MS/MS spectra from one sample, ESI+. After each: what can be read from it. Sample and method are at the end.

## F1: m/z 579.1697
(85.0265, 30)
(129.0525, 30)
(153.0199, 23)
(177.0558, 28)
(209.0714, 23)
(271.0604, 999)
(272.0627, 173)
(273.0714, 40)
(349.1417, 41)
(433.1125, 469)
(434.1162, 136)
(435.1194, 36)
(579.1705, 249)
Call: Tentatively Isorhoifolin, CC1OC(OCC2OC(Oc3cc(O)c4c(=O)cc(-c5ccc(O)cc5)oc4c3)C(O)C(O)C2O)C(O)C(O)C1O or a related isomer (C27H30O14, [M+H]+). tR 2.7 min.
Chance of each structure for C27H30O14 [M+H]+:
Isorhoifolin, CC1OC(OCC2OC(Oc3cc(O)c4c(=O)cc(-c5ccc(O)cc5)oc4c3)C(O)C(O)C2O)C(O)C(O)C1O (67%)
something else (33%)
Peak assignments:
m/z 271.0604 C15H11O5+
m/z 349.1417 C22H21O4+
m/z 433.1125 C21H21O10+ loss of C6H10O4
m/z 579.1705 C27H31O14+ precursor

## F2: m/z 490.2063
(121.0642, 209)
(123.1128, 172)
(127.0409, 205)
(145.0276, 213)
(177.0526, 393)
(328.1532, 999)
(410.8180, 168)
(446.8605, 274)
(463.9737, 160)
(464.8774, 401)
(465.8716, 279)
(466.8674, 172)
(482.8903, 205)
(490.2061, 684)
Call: Ion formula C25H32NO9+; adduct and structure open. A better scan would help confirm this. tR 2.8 min.

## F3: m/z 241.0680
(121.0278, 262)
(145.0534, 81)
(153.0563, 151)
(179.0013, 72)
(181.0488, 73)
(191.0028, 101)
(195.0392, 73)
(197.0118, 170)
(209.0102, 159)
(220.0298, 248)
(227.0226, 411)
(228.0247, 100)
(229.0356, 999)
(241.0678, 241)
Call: Ion formula probably C9H14NaO6+. A better scan would help confirm this. Much of the strong signal is not assigned to this ion. tR 2.5 min.

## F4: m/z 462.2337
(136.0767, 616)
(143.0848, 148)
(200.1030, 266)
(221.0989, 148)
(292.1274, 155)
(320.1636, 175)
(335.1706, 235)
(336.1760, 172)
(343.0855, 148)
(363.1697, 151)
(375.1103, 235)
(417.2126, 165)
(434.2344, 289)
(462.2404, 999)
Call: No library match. No formula scored well. Mass differences fit CH3NO to 417.2126. tR 2.7 min.

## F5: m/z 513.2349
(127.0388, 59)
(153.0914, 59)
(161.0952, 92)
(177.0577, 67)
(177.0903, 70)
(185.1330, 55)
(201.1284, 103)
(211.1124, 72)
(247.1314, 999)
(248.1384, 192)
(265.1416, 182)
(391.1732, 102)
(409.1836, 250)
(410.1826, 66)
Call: Likely formula C25H36O11 ([M+H]+, ion C25H37O11+). tR 2.5 min.
Peak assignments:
m/z 127.0388 C6H7O3+
m/z 153.0914 C9H13O2+
m/z 161.0952 C11H13O+
m/z 177.0903 C11H13O2+
m/z 185.1330 C14H17+
m/z 201.1284 C14H17O+
m/z 211.1124 C15H15O+
m/z 247.1314 C15H19O3+
m/z 265.1416 C15H21O4+
m/z 391.1732 C21H27O7+ loss of C4H10O4
m/z 409.1836 C21H29O8+ loss of C4H8O3

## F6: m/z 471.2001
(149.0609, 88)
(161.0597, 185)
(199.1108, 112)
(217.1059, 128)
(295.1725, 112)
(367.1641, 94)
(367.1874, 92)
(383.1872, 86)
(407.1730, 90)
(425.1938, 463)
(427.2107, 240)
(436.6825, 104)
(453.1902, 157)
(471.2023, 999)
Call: [M+H]+ of C26H30O8; best candidate, uncertain: Limonin, CC1(C)OC2CC(=O)OCC23C1CC(=O)C1(C)C3CCC2(C)C(c3ccoc3)OC(=O)C3OC321. tR 2.7 min.
Chance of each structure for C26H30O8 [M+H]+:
Limonin, CC1(C)OC2CC(=O)OCC23C1CC(=O)C1(C)C3CCC2(C)C(c3ccoc3)OC(=O)C3OC321 (62%)
CC1(C)OC2CCC(=O)OC23C1CC(=O)C1(C)C3CCC2(C)C(c3ccoc3)OC(=O)C3OC321 (7%)
CC1(C)OC2CC(=O)OCC23C1CC(=O)C1(C)C3CCC2(C)C(c3ccco3)OC(=O)C3OC321 (5%)
CC1(O)CC2CC(=O)OCC23C1CC(=O)C1(C)C3CCC2(C)C(c3ccoc3)OC(=O)C3OC321 (4%)
CC1(C)OC2CC(=O)OCC23C1C(=O)CC1(C)C3CCC2(C)C(c3ccoc3)OC(=O)C3OC321 (4%)
something else (18%)
Peak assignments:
m/z 149.0609 C9H9O2+
m/z 161.0597 C10H9O2+
m/z 199.1108 C14H15O+
m/z 217.1059 C10H17O5+
m/z 367.1874 C23H27O4+ loss of C3H4O4
m/z 383.1872 C23H27O5+ loss of C3H4O3
m/z 407.1730 C21H27O8+ loss of C5H4
m/z 425.1938 C25H29O6+ loss of CH2O2
m/z 427.2107 C25H31O6+ loss of CO2
m/z 453.1902 C26H29O7+ loss of H2O
m/z 471.2023 C26H31O8+ precursor

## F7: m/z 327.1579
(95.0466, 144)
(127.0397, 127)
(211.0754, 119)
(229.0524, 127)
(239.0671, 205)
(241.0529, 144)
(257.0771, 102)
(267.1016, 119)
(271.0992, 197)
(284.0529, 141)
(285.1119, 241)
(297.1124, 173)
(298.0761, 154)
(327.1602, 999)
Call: Ion formula C20H23O4+; adduct and structure open. A better scan would help confirm this. tR 2.7 min.

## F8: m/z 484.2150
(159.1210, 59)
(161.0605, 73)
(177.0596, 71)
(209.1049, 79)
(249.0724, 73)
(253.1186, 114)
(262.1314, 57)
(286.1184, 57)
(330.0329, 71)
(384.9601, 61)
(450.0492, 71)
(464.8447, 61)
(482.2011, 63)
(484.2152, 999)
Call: Likely formula C22H31N5O6 ([M+Na]+, ion C22H31N5NaO6+). Class: Carboxylic acids and derivatives. Another ion of the same compound would help confirm this. tR 2.7 min.
Peak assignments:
m/z 161.0605 C10H9O2+
m/z 484.2152 C22H31N5NaO6+ precursor

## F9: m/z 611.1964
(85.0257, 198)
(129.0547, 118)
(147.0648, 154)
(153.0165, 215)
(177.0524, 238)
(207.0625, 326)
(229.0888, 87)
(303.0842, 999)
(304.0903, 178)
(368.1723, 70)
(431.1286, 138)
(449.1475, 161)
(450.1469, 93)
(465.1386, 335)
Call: [M+H]+ of C28H34O15; probably Hesperidin, COc1ccc(C2CC(=O)c3c(O)cc(OC4OC(COC5OC(C)C(O)C(O)C5O)C(O)C(O)C4O)cc3O2)cc1O or a near isomer. A better scan would help confirm this. tR 2.7 min.
Chance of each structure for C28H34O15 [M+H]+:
Neohesperidin, COc1ccc(C2CC(=O)c3c(O)cc(OC4OC(CO)C(O)C(O)C4OC4OC(C)C(O)C(O)C4O)cc3O2)cc1O (30%)
Hesperidin, COc1ccc(C2CC(=O)c3c(O)cc(OC4OC(COC5OC(C)C(O)C(O)C5O)C(O)C(O)C4O)cc3O2)cc1O (11%)
COc1cc(C2CC(=O)c3c(O)cc(OC4OC(CO)C(O)C(O)C4OC4OC(C)C(O)C(O)C4O)cc3O2)ccc1O (5%)
something else (54%)
Peak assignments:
m/z 129.0547 C6H9O3+
m/z 147.0648 C6H11O4+
m/z 303.0842 C16H15O6+
m/z 465.1386 C22H25O11+ loss of C6H10O4

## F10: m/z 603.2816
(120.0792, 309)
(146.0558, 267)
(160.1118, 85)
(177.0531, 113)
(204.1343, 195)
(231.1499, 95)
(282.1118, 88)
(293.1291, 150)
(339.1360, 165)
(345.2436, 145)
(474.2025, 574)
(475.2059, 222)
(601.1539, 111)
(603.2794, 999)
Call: Ion formula probably C33H39N4O7+. tR 2.8 min.
Peak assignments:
m/z 120.0792 C8H10N+
m/z 146.0558 C4H8N3O3+
m/z 160.1118 C11H14N+
m/z 204.1343 C8H18N3O3+
m/z 231.1499 C14H19N2O+
m/z 282.1118 C17H16NO3+
m/z 293.1291 C18H17N2O2+
m/z 345.2436 C22H33O3+
m/z 603.2794 C33H39N4O7+ precursor

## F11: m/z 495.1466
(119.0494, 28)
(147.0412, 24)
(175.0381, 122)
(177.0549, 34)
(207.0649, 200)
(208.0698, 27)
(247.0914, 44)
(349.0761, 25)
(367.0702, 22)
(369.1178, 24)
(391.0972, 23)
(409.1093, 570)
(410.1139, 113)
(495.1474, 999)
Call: [M+Na]+ of C21H28O12; probably COc1cc(C=CC(=O)OCC2OC(OC(C)(C)C(=O)O)C(O)C(O)C2O)cc(OC)c1O or a near isomer. Class: Cinnamic acids and derivatives. tR 2.9 min.
Chance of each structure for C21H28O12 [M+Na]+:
COc1cc(C=CC(=O)OCC2OC(OC(C)(C)C(=O)O)C(O)C(O)C2O)cc(OC)c1O (72%)
something else (28%)
Peak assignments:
m/z 119.0494 C8H7O+
m/z 147.0412 C7H8NaO2+
m/z 175.0381 C10H7O3+
m/z 177.0549 C10H9O3+
m/z 207.0649 C11H11O4+
m/z 391.0972 C17H20NaO9+ loss of C4H8O3
m/z 495.1474 C21H28NaO12+ precursor

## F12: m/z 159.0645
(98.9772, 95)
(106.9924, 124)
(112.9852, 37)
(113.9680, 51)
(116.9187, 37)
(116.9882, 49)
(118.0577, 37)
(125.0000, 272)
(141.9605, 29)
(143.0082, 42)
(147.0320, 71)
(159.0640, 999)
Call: Ion formula probably C7H11O4+. A better scan would help confirm this. tR 2.5 min.

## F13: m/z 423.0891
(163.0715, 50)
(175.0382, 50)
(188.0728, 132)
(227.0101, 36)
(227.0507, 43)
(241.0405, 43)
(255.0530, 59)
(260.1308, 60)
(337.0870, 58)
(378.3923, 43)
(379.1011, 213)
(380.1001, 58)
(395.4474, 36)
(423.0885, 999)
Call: Ion formula probably C17H20NaO11+. A better scan would help confirm this. tR 2.6 min.

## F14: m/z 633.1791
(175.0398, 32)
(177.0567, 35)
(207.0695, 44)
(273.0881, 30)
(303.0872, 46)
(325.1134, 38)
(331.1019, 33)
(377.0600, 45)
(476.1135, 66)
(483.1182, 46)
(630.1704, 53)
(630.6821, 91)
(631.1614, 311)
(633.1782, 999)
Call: Ion formula probably C28H34NaO15+. tR 2.9 min.

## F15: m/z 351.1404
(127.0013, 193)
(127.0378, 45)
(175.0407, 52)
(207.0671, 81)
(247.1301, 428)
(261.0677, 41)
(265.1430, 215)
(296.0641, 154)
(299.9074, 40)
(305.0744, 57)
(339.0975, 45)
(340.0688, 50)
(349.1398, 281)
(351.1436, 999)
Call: Ion formula probably C16H24NaO7+. A better scan would help confirm this. tR 2.7 min.
Peak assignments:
m/z 247.1301 C13H20NaO3+ loss of C3H4O4

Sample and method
Source: Citrus sinensis
Mass spectrometer: maXis 4G
Preparation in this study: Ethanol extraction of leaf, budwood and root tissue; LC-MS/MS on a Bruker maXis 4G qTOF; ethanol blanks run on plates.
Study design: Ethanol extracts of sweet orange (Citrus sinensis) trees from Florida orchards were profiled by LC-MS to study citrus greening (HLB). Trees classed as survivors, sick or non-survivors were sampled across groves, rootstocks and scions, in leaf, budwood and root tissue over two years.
Health: Sick
Setting: orchard grove
Material: Budwood
Genotype: rootstock Swingle
Disease rating: 3
Extract: ethanol
Strain: Hamlin scion
Project: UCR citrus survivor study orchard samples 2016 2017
